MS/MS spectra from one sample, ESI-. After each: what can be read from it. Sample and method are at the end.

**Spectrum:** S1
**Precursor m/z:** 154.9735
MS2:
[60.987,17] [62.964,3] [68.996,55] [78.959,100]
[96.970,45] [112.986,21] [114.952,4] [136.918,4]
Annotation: Likely inorganic or metal-containing ion. Eluted at 6.3 min. Collision energy 60.

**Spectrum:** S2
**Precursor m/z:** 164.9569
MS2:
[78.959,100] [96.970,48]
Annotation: [M+Na-2H]- of CH5O6P; best candidate, uncertain: dihydroxymethyl dihydrogen phosphate, O=P(O)(O)OC(O)O. Another ion of the same compound would help confirm this. Eluted at 6.3 min. Collision energy 60.

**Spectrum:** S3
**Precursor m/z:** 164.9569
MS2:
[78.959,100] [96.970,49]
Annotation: [M+Na-2H]- of CH5O6P; a weak lead is dihydroxymethyl dihydrogen phosphate, O=P(O)(O)OC(O)O or something close to it. Another ion of the same compound would help confirm this. Eluted at 6.4 min. Collision energy 60.

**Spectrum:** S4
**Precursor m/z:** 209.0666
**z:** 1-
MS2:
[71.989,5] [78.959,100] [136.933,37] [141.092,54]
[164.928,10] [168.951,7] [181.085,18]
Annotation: Tentative composition C7H13O7-. Much of the strong signal is not assigned to this ion. Eluted at 6.5 min. Collision energy 60.

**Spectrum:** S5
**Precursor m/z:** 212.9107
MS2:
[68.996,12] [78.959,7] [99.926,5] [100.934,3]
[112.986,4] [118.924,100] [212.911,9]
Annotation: Likely inorganic or metal-containing ion. Eluted at 6.5 min. Collision energy 60.

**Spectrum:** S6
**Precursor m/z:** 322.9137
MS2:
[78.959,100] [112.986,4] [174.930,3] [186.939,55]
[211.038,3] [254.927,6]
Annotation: Likely inorganic or metal-containing ion. Eluted at 6.6 min. Collision energy 60.

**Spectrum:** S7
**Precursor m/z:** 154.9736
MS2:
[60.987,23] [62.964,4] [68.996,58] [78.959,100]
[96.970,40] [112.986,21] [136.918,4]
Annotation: Likely inorganic or metal-containing ion. The spectrum may be mixed. Eluted at 6.6 min. Collision energy 60.

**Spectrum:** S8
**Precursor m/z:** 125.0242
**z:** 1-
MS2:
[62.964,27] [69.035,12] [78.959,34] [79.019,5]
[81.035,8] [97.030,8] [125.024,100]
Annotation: Ion formula C6H5O3-; adduct and structure open. Eluted at 6.6 min. Collision energy 60.

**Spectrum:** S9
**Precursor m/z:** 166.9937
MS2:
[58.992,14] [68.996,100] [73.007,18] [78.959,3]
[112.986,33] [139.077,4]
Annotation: Likely Hexafluoro-2-propanol, OC(C(F)(F)F)C(F)(F)F (C3H2F6O, [M-H]-). Eluted at 6.7 min. Collision energy 60.
Chance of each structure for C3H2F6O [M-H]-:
- Hexafluoro-2-propanol, OC(C(F)(F)F)C(F)(F)F (0.72)
- not listed (0.28)

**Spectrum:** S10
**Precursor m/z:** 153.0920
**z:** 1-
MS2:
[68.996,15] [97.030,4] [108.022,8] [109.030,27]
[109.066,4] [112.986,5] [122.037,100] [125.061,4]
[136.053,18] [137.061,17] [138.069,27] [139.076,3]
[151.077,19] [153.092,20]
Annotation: Ion formula C9H13O2-; adduct and structure open. Eluted at 6.7 min. Collision energy 60.

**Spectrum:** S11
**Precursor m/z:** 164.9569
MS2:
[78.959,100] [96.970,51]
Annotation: [M+Na-2H]- of CH5O6P; best candidate, uncertain: dihydroxymethyl dihydrogen phosphate, O=P(O)(O)OC(O)O. Another ion of the same compound would help confirm this. Eluted at 6.7 min. Collision energy 60.

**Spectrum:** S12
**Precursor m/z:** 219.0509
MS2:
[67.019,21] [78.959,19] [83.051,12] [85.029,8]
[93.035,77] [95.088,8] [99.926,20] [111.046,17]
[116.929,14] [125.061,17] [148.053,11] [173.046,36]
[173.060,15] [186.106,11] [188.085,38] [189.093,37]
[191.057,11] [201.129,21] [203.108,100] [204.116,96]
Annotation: Tentative composition C8H11O7-. Eluted at 6.8 min. Collision energy 60.

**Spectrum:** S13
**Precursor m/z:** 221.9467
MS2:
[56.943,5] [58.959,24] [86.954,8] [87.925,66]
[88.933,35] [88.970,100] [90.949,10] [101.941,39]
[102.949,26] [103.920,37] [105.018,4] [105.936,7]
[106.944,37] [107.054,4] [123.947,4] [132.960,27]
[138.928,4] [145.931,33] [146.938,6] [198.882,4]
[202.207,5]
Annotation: Likely inorganic or metal-containing ion. Eluted at 6.9 min. Collision energy 60.

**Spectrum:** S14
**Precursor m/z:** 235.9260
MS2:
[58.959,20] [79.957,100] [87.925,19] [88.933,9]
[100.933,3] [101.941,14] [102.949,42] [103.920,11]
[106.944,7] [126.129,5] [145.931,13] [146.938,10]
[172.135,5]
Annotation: Likely inorganic or metal-containing ion. A better scan would help confirm this. Eluted at 7.2 min. Collision energy 60.

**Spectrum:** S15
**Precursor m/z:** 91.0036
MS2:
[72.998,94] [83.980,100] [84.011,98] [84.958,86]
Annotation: Tentative composition C2H3O4-. Much of the strong signal is not assigned to this ion. Eluted at 7.2 min. Collision energy 60.

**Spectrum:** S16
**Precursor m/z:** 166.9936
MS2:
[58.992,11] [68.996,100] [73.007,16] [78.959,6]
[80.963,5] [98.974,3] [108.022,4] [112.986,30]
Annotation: Likely Hexafluoro-2-propanol, OC(C(F)(F)F)C(F)(F)F (C3H2F6O, [M-H]-). Eluted at 7.3 min. Collision energy 60.
Chance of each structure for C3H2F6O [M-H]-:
- Hexafluoro-2-propanol, OC(C(F)(F)F)C(F)(F)F (0.72)
- not listed (0.28)

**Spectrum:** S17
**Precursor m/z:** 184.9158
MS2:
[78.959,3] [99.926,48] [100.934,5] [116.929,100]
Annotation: Likely inorganic or metal-containing ion. Eluted at 7.3 min. Collision energy 60.

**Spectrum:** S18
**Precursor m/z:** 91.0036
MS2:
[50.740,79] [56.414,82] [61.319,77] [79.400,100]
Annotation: Tentative composition C2H3O4-. A better scan would help confirm this. Eluted at 7.4 min. Collision energy 60.

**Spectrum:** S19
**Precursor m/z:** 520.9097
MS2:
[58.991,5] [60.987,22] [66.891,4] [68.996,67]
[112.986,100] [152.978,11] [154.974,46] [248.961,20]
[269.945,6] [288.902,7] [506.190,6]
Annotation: Likely inorganic or metal-containing ion. Eluted at 7.4 min. Collision energy 60.

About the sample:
Mass spectrometer: Thermo Q Exactive Orbitrap
Preparation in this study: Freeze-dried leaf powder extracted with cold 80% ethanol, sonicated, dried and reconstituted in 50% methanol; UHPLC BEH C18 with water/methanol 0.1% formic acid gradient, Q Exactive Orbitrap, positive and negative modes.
This injection: method: negative mode; material: salicylic acid, abscisic acid, jasmonic acid, hydroxytyrosol mix; run type: standard; chromatography: Reversed phase; ACQUITY UPLC BEH C18 (100 x 2.1mm,1.7um)
Project: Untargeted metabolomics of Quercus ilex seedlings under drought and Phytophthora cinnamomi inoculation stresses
